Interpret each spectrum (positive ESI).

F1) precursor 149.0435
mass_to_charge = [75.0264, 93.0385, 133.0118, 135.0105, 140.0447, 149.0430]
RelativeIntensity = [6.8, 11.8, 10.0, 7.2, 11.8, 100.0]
Tentative composition C5H9O5+. This scan alone may not settle the call. RT 2.3 min.

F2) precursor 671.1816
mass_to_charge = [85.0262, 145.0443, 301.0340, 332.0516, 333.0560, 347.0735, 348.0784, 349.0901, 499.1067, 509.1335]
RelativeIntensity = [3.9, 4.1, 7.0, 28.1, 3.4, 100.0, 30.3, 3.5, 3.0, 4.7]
Likely formula C29H34O18 ([M+H]+, ion C29H35O18+). Class: Flavonoids. Estimated probability 0.94. RT 2.2 min.
Peak formulas, by exact mass: 301.0340: C15H9O7+ | 347.0735: C17H15O8+
Ranked candidates for C29H34O18 [M+H]+: 8% COc1cc(-c2oc3cc(O)c(OC)c(O)c3c(=O)c2OC2OC(COC3OC(CO)C(O)C(O)C3O)C(O)C(O)C2O)ccc1O | 3% Limocitrin 3-O-sophoroside, COc1cc(-c2oc3c(OC)c(O)cc(O)c3c(=O)c2OC2OC(CO)C(O)C(O)C2OC2OC(CO)C(O)C(O)C2O)ccc1O | 3% COc1cc(-c2oc3c(OC)c(O)cc(O)c3c(=O)c2OC2OC(COC3OC(CO)C(O)C(O)C3O)C(O)C(O)C2O)ccc1O (in silico) | 86% not listed

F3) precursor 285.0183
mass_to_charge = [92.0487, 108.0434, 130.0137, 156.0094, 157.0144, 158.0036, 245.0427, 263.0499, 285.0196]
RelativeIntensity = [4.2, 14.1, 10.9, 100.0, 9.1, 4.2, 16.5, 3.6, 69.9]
Tentatively Sulfachloropyridazine, Nc1ccc(S(=O)(=O)Nc2ccc(Cl)nn2)cc1 (C10H9ClN4O2S, [M+H]+). Class: Benzene and substituted derivatives. This scan alone may not settle the call. Estimated probability 0.52. RT 2.2 min.
Peak formulas, by exact mass: 92.0487: C6H6N+ | 108.0434: C6H6NO+ | 285.0196: C10H10ClN4O2S+ (precursor)
Ranked candidates for C10H9ClN4O2S [M+H]+: 52% Sulfachloropyridazine, Nc1ccc(S(=O)(=O)Nc2ccc(Cl)nn2)cc1 | 28% Sulfaclozine, Nc1ccc(S(=O)(=O)Nc2cncc(Cl)n2)cc1 | 20% not listed

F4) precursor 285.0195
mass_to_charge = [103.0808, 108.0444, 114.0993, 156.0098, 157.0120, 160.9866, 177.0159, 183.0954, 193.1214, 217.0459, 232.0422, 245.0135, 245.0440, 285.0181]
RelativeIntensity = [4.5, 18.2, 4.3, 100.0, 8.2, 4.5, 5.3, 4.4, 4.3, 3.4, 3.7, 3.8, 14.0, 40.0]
Tentatively Sulfachloropyridazine, Nc1ccc(S(=O)(=O)Nc2ccc(Cl)nn2)cc1 (C10H9ClN4O2S, [M+H]+). Class: Benzene and substituted derivatives. Estimated probability 0.58. RT 2.1 min.
Peak formulas, by exact mass: 108.0444: C6H6NO+ | 156.0098: C6H6NO2S+ | 177.0159: C4H6ClN4O2+ | 285.0181: C10H10ClN4O2S+ (precursor)
Ranked candidates for C10H9ClN4O2S [M+H]+: 58% Sulfachloropyridazine, Nc1ccc(S(=O)(=O)Nc2ccc(Cl)nn2)cc1 | 33% Sulfaclozine, Nc1ccc(S(=O)(=O)Nc2cncc(Cl)n2)cc1 | 9% not listed

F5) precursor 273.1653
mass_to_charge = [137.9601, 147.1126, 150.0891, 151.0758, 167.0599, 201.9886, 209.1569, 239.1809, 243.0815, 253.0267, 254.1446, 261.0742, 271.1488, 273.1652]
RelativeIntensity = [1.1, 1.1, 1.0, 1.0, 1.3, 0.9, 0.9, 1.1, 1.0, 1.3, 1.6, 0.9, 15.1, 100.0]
Tentative composition C12H26NaO5+. Another ion of the same compound would help confirm this. RT 2.3 min.

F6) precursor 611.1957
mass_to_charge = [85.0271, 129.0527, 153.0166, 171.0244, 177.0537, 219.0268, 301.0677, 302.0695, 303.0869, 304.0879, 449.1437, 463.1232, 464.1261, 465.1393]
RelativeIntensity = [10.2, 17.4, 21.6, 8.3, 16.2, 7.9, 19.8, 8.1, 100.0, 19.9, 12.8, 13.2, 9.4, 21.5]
Tentatively Hesperidin, COc1ccc(C2CC(=O)c3c(O)cc(OC4OC(COC5OC(C)C(O)C(O)C5O)C(O)C(O)C4O)cc3O2)cc1O or a related isomer (C28H34O15, [M+H]+). Class: Flavonoids. Estimated probability 0.65. RT 2.4 min.
Peak formulas, by exact mass: 85.0271: C4H5O2+ | 129.0527: C6H9O3+ | 153.0166: C7H5O4+ | 177.0537: C10H9O3+ | 219.0268: C11H7O5+ | 301.0677: C16H13O6+ | 303.0869: C16H15O6+ | 449.1437: C22H25O10+ | 463.1232: C22H23O11+ | 465.1393: C22H25O11+
Ranked candidates for C28H34O15 [M+H]+: 65% Hesperidin, COc1ccc(C2CC(=O)c3c(O)cc(OC4OC(COC5OC(C)C(O)C(O)C5O)C(O)C(O)C4O)cc3O2)cc1O | 4% Clematin, COc1cc(C2CC(=O)c3c(O)cc(OC4OC(COC5OC(C)C(O)C(O)C5O)C(O)C(O)C4O)cc3O2)ccc1O | 4% Neohesperidin, COc1ccc(C2CC(=O)c3c(O)cc(OC4OC(CO)C(O)C(O)C4OC4OC(C)C(O)C(O)C4O)cc3O2)cc1O | 3% COc1ccc(C=CC(=O)c2c(O)cc(OC3OC(CO)C(O)C(O)C3OC3OC(C)C(O)C(O)C3O)cc2O)cc1O | 24% not listed

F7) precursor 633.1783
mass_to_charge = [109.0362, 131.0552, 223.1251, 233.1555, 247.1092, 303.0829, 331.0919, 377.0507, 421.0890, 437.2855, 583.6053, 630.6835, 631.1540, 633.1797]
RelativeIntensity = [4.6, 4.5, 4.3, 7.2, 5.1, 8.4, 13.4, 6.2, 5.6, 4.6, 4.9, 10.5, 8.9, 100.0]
Tentative composition C28H34NaO15+. This scan alone may not settle the call. RT 2.5 min.

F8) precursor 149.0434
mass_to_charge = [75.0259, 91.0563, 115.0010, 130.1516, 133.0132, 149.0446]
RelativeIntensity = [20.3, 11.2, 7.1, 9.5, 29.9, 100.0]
Tentative composition C6H13S2+. Estimated probability 0.86. RT 2.3 min.
Peak formulas, by exact mass: 75.0259: C3H7S+ (C3H6S lost) | 91.0563: C4H11S+ (C2H2S lost) | 133.0132: C5H9S2+ (CH4 lost) | 149.0446: C6H13S2+ (precursor)

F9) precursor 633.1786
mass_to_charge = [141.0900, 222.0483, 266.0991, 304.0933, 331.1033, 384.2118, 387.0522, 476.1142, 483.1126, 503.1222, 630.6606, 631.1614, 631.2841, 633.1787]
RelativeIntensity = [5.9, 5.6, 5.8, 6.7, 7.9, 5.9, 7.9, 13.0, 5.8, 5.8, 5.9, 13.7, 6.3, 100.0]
Tentative composition C28H34NaO15+. Estimated probability 0.86. RT 2.5 min.
Peak formulas, by exact mass: 141.0900: C8H13O2+ | 331.1033: C14H19O9+ | 633.1787: C28H34NaO15+ (precursor)

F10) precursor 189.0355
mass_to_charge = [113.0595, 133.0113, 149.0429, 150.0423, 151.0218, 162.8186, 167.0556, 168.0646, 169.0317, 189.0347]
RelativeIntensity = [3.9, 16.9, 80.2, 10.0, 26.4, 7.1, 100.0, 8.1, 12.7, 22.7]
Reads as siloxane background ion. Estimated probability 0.95. RT 2.4 min.

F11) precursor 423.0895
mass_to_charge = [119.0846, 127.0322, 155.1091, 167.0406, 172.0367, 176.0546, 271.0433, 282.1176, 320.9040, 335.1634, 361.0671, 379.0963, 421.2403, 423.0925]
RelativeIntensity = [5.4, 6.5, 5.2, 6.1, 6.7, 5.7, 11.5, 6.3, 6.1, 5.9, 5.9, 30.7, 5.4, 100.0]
Tentative composition C17H20NaO11+. This scan alone may not settle the call. RT 2.4 min.

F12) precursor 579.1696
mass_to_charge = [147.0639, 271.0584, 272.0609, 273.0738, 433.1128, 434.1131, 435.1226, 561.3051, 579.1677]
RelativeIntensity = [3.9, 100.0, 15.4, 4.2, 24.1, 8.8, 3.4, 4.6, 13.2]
Tentatively Isorhoifolin, CC1OC(OCC2OC(Oc3cc(O)c4c(=O)cc(-c5ccc(O)cc5)oc4c3)C(O)C(O)C2O)C(O)C(O)C1O or a related isomer (C27H30O14, [M+H]+). Estimated probability 0.65. RT 2.5 min.
Peak formulas, by exact mass: 271.0584: C15H11O5+ | 273.0738: C15H13O5+ | 433.1128: C21H21O10+ | 579.1677: C27H31O14+ (precursor)
Ranked candidates for C27H30O14 [M+H]+: 65% Isorhoifolin, CC1OC(OCC2OC(Oc3cc(O)c4c(=O)cc(-c5ccc(O)cc5)oc4c3)C(O)C(O)C2O)C(O)C(O)C1O | 35% not listed

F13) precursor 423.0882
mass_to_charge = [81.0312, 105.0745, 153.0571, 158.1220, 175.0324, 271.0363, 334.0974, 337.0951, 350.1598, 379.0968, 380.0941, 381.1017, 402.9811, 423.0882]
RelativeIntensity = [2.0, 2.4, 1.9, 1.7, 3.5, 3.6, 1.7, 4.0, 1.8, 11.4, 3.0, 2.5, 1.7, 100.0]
Tentative composition C17H20NaO11+. This scan alone may not settle the call. RT 2.5 min.

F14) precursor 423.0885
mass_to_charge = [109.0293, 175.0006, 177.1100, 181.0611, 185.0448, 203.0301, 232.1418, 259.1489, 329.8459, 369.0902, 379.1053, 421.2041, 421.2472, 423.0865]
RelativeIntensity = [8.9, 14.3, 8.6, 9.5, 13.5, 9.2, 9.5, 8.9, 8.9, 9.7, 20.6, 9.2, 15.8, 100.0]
Tentative composition C17H20NaO11+. This scan alone may not settle the call. RT 2.4 min.

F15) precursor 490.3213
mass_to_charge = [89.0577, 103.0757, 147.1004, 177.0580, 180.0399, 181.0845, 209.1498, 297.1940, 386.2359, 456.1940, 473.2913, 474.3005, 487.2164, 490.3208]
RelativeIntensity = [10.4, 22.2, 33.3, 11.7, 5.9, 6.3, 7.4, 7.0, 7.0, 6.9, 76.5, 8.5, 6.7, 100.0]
Tentative composition C21H48NO11+. Estimated probability 0.58. RT 2.5 min.
Peak formulas, by exact mass: 103.0757: C5H11O2+ | 147.1004: C7H15O3+ | 181.0845: C10H13O3+ | 386.2359: C16H36NO9+ | 473.2913: C21H45O11+ (NH3 lost) | 490.3208: C21H48NO11+ (precursor)
Ranked candidates for C21H44O11 [M+NH4]+: 38% COCCOCCOCCOCCOCCOCCOCCOCCOCCOCCO | 62% not listed

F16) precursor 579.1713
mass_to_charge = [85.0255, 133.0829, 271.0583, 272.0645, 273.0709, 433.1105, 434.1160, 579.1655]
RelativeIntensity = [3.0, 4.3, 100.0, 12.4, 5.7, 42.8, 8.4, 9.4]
Tentatively Isorhoifolin, CC1OC(OCC2OC(Oc3cc(O)c4c(=O)cc(-c5ccc(O)cc5)oc4c3)C(O)C(O)C2O)C(O)C(O)C1O or a related isomer (C27H30O14, [M+H]+). Estimated probability 0.66. RT 2.5 min.
Peak formulas, by exact mass: 271.0583: C15H11O5+ | 433.1105: C21H21O10+ | 579.1655: C27H31O14+ (precursor)
Ranked candidates for C27H30O14 [M+H]+: 66% Isorhoifolin, CC1OC(OCC2OC(Oc3cc(O)c4c(=O)cc(-c5ccc(O)cc5)oc4c3)C(O)C(O)C2O)C(O)C(O)C1O | 34% not listed

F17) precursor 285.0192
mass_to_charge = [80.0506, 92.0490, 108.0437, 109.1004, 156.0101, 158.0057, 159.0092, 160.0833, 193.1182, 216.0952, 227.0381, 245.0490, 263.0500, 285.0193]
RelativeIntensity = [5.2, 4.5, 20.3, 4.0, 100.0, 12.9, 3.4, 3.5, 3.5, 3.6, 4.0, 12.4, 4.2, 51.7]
Tentatively Sulfachloropyridazine, Nc1ccc(S(=O)(=O)Nc2ccc(Cl)nn2)cc1 (C10H9ClN4O2S, [M+H]+). Class: Benzene and substituted derivatives. Estimated probability 0.58. RT 2.2 min.
Peak formulas, by exact mass: 80.0506: C5H6N+ | 92.0490: C6H6N+ | 108.0437: C6H6NO+ | 156.0101: C6H6NO2S+ | 285.0193: C10H10ClN4O2S+ (precursor)
Ranked candidates for C10H9ClN4O2S [M+H]+: 58% Sulfachloropyridazine, Nc1ccc(S(=O)(=O)Nc2ccc(Cl)nn2)cc1 | 33% Sulfaclozine, Nc1ccc(S(=O)(=O)Nc2cncc(Cl)n2)cc1 | 3% sulfachlorpyrazine, Nc1ccc(S(=O)(=O)Nc2cnc(Cl)cn2)cc1 | 6% not listed

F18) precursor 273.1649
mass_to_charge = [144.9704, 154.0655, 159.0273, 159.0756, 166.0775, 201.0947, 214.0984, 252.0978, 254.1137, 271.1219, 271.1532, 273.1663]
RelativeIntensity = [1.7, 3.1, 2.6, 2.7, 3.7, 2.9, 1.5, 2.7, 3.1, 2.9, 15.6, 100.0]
Tentative composition C12H26NaO5+. Another ion of the same compound would help confirm this. RT 2.2 min.

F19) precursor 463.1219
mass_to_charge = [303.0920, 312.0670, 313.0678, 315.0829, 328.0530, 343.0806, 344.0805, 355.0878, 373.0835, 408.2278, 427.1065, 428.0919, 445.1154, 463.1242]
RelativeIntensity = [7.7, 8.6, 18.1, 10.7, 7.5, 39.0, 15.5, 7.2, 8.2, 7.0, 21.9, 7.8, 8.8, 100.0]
Ion formula C22H23O11+; adduct and structure open. This scan alone may not settle the call. RT 2.5 min.

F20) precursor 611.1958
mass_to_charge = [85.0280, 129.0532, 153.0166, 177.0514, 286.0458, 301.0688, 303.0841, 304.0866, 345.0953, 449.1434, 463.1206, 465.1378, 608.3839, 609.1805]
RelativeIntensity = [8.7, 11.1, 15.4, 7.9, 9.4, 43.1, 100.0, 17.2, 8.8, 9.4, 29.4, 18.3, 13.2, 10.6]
Tentatively Hesperidin, COc1ccc(C2CC(=O)c3c(O)cc(OC4OC(COC5OC(C)C(O)C(O)C5O)C(O)C(O)C4O)cc3O2)cc1O or a related isomer (C28H34O15, [M+H]+). Estimated probability 0.66. RT 2.5 min.
Peak formulas, by exact mass: 85.0280: C4H5O2+ | 129.0532: C6H9O3+ | 153.0166: C7H5O4+ | 301.0688: C16H13O6+ | 303.0841: C16H15O6+ | 345.0953: C18H17O7+ | 449.1434: C22H25O10+ | 463.1206: C22H23O11+ | 465.1378: C22H25O11+
Ranked candidates for C28H34O15 [M+H]+: 66% Hesperidin, COc1ccc(C2CC(=O)c3c(O)cc(OC4OC(COC5OC(C)C(O)C(O)C5O)C(O)C(O)C4O)cc3O2)cc1O | 4% Clematin, COc1cc(C2CC(=O)c3c(O)cc(OC4OC(COC5OC(C)C(O)C(O)C5O)C(O)C(O)C4O)cc3O2)ccc1O | 4% Neohesperidin, COc1ccc(C2CC(=O)c3c(O)cc(OC4OC(CO)C(O)C(O)C4OC4OC(C)C(O)C(O)C4O)cc3O2)cc1O | 3% COc1ccc(C=CC(=O)c2c(O)cc(OC3OC(CO)C(O)C(O)C3OC3OC(C)C(O)C(O)C3O)cc2O)cc1O | 23% not listed

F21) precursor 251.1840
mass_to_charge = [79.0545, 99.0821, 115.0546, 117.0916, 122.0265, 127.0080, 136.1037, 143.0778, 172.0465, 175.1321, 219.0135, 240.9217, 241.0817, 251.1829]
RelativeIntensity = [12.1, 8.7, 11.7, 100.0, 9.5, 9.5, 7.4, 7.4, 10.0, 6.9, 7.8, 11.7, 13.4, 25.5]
Tentative composition C12H27O5+. This scan alone may not settle the call. Estimated probability 0.73. RT 2.3 min.
Peak formulas, by exact mass: 79.0545: C6H7+ | 117.0916: C6H13O2+ | 175.1321: C9H19O3+ (C3H8O2 lost) | 251.1829: C12H27O5+ (precursor)
Ranked candidates for C12H26O5 [M+H]+: 13% Tetrapropylene glycol, CC(O)COC(C)COC(C)COC(C)CO | 3% CC(O)COC(C)COCC(C)OCC(C)O | 84% not listed

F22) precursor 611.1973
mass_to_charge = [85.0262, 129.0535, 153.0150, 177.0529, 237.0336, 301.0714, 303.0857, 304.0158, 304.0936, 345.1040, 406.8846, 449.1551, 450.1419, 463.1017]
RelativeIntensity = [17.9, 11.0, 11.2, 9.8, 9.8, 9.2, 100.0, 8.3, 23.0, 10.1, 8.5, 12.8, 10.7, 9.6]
Likely Neohesperidin, COc1ccc(C2CC(=O)c3c(O)cc(OC4OC(CO)C(O)C(O)C4OC4OC(C)C(O)C(O)C4O)cc3O2)cc1O or a close isomer (C28H34O15, [M+H]+). Estimated probability 0.87. RT 2.3 min.
Peak formulas, by exact mass: 129.0535: C6H9O3+ | 177.0529: C10H9O3+ | 301.0714: C16H13O6+ | 303.0857: C16H15O6+ | 345.1040: C11H21O12+ | 449.1551: C26H25O7+ | 463.1017: C25H19O9+
Ranked candidates for C28H34O15 [M+H]+: 17% Hesperidin, COc1ccc(C2CC(=O)c3c(O)cc(OC4OC(COC5OC(C)C(O)C(O)C5O)C(O)C(O)C4O)cc3O2)cc1O | 11% Neohesperidin, COc1ccc(C2CC(=O)c3c(O)cc(OC4OC(CO)C(O)C(O)C4OC4OC(C)C(O)C(O)C4O)cc3O2)cc1O | 3% Clematin, COc1cc(C2CC(=O)c3c(O)cc(OC4OC(COC5OC(C)C(O)C(O)C5O)C(O)C(O)C4O)cc3O2)ccc1O | 3% COc1ccc(C=CC(=O)c2c(O)cc(OC3OC(CO)C(O)C(O)C3OC3OC(C)C(O)C(O)C3O)cc2O)cc1O | 66% not listed

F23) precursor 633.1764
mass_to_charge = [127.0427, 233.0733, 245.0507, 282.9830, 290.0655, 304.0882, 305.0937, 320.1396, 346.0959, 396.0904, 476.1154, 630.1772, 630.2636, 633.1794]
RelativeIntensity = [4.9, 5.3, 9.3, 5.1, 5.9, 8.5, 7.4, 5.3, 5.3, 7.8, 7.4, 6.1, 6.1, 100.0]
Likely COc1cc(C2CC(=O)c3c(O)cc(OC4OC(CO)C(O)C(O)C4OC4OC(C)C(O)C(O)C4O)cc3O2)ccc1O or a close isomer (C28H34O15, [M+Na]+). This scan alone may not settle the call. Estimated probability 0.77. RT 2.5 min.
Peak formulas, by exact mass: 245.0507: C6H13O10+ | 633.1794: C28H34NaO15+ (precursor)
Ranked candidates for C28H34O15 [M+Na]+: 30% Hesperidin, COc1ccc(C2CC(=O)c3c(O)cc(OC4OC(COC5OC(C)C(O)C(O)C5O)C(O)C(O)C4O)cc3O2)cc1O | 8% Neohesperidin, COc1ccc(C2CC(=O)c3c(O)cc(OC4OC(CO)C(O)C(O)C4OC4OC(C)C(O)C(O)C4O)cc3O2)cc1O | 6% Clematin, COc1cc(C2CC(=O)c3c(O)cc(OC4OC(COC5OC(C)C(O)C(O)C5O)C(O)C(O)C4O)cc3O2)ccc1O | 5% COc1cc(C2CC(=O)c3c(O)cc(OC4OC(CO)C(O)C(O)C4OC4OC(C)C(O)C(O)C4O)cc3O2)ccc1O | 4% COc1ccc(C=CC(=O)c2c(O)cc(OC3OC(CO)C(O)C(O)C3OC3OC(C)C(O)C(O)C3O)cc2O)cc1O | 47% not listed

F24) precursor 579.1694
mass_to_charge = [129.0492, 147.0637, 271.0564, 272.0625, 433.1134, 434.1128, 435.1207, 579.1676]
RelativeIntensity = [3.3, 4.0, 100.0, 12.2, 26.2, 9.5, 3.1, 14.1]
Ion formula C27H31O14+; adduct and structure open. This scan alone may not settle the call. RT 2.5 min.

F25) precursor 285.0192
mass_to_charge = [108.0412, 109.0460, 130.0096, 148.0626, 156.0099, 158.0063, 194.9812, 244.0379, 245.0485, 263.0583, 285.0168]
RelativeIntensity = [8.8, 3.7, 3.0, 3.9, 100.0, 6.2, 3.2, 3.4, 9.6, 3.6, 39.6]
Tentatively Sulfachloropyridazine, Nc1ccc(S(=O)(=O)Nc2ccc(Cl)nn2)cc1 (C10H9ClN4O2S, [M+H]+). Estimated probability 0.61. RT 2.2 min.
Peak formulas, by exact mass: 156.0099: C6H6NO2S+ | 285.0168: C10H10ClN4O2S+ (precursor)
Ranked candidates for C10H9ClN4O2S [M+H]+: 61% Sulfachloropyridazine, Nc1ccc(S(=O)(=O)Nc2ccc(Cl)nn2)cc1 | 39% not listed

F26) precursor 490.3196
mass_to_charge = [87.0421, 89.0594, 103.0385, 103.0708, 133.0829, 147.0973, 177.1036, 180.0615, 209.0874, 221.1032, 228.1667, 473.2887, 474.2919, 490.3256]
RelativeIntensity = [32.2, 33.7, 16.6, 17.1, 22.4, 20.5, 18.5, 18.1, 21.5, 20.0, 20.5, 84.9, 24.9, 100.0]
Tentative composition C21H48NO11+. This scan alone may not settle the call. RT 2.5 min.

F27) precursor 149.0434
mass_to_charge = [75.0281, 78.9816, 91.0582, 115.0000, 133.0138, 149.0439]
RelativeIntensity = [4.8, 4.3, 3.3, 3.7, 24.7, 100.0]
Tentative composition C5H9O5+. This scan alone may not settle the call. Estimated probability 0.82. RT 2.4 min.
Peak formulas, by exact mass: 133.0138: C4H5O5+ (CH4 lost) | 149.0439: C5H9O5+ (precursor)
Ranked candidates for C5H8O5 [M+H]+: 13% Ribono-1,4-lactone, O=C1OC(CO)C(O)C1O | 87% not listed

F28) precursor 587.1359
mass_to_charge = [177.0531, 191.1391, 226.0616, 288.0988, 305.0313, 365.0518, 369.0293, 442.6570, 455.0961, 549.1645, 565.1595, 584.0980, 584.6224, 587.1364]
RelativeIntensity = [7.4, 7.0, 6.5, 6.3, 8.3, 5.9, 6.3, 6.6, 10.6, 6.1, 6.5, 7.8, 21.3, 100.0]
Tentative composition C26H28NaO14+. This scan alone may not settle the call. Estimated probability 0.81. RT 2.3 min.
Peak formulas, by exact mass: 191.1391: C11H20NaO+ | 305.0313: C7H13O13+ | 365.0518: C16H13O10+

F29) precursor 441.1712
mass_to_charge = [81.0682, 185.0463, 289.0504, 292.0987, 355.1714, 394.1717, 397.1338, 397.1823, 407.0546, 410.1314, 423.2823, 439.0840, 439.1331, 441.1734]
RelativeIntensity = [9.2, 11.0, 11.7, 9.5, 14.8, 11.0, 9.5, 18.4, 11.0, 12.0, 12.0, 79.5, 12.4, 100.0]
Tentative composition C19H30NaO10+. This scan alone may not settle the call. RT 2.5 min.

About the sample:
Organism or sample type: Citrus sinensis
Acquired on: maXis 4G
Extract: ethanol (100%)
Material: leaf
Data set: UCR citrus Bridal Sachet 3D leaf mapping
